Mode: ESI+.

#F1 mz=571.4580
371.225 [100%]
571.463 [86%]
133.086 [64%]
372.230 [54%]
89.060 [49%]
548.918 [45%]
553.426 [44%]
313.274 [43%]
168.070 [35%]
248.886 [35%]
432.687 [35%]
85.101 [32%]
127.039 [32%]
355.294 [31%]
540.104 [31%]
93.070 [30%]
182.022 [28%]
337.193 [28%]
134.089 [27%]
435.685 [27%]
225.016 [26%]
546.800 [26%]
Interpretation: Fragments with one fitting formula: 93.070 C7H9+, 89.060 C4H9O2+, 85.101 C6H13+. Possible markers: 89.060 (polyethylene glycol unit). RT = 402 s

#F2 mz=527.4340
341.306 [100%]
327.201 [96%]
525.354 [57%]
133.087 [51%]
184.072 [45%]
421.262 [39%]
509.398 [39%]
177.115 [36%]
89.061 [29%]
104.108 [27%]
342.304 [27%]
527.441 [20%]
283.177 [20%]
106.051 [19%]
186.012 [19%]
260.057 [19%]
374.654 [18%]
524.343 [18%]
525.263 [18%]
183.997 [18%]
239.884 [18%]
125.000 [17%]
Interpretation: Fragments with one fitting formula: 133.087 C6H13O3+, 89.061 C4H9O2+. Possible markers: 133.087 (polyethylene glycol unit), 89.061 (polyethylene glycol unit). RT = 403 s

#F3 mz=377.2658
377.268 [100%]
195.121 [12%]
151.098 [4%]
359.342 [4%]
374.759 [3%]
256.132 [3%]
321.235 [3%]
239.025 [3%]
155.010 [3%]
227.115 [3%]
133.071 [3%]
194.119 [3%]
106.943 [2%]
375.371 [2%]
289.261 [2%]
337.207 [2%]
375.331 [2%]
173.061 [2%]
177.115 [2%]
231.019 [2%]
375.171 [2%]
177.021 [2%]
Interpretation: Tentative composition C21H38NaO4+. This scan alone may not settle the call. RT = 404 s

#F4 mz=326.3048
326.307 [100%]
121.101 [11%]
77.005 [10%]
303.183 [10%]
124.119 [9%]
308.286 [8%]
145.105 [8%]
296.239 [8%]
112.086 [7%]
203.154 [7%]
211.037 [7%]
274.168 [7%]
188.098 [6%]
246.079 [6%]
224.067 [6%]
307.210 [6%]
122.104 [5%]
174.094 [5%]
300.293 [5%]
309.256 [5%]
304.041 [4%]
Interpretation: Tentative composition C20H40NO2+. RT = 408 s

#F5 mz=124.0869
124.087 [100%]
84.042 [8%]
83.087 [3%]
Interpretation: Tentative composition C6H10N3+. This scan alone may not settle the call. RT = 414 s

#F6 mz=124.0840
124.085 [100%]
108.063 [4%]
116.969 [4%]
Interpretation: Tentative composition C4H11N3Na+. This scan alone may not settle the call. RT = 415 s

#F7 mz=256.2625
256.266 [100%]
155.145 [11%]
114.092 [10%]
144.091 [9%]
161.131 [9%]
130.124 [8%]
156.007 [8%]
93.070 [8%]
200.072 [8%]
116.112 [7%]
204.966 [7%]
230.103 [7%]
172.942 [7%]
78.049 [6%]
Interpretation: Tentative composition C16H34NO+. This scan alone may not settle the call. RT = 415 s

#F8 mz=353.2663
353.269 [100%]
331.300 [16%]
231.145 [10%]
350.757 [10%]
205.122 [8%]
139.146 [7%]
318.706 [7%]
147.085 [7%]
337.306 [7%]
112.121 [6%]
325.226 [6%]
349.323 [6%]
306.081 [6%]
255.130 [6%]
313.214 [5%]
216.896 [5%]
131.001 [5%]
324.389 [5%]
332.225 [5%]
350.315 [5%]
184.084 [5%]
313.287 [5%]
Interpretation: Tentative composition C21H37O4+. This scan alone may not settle the call. RT = 417 s

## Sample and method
Source: Homo sapiens
Mass spectrometer: impact
Method: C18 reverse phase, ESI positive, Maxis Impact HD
Clinical group: healthy
Extract: ethanol-water (9:1)
Material: feces
Time: day 2
Dataset: Malawi Legume Study
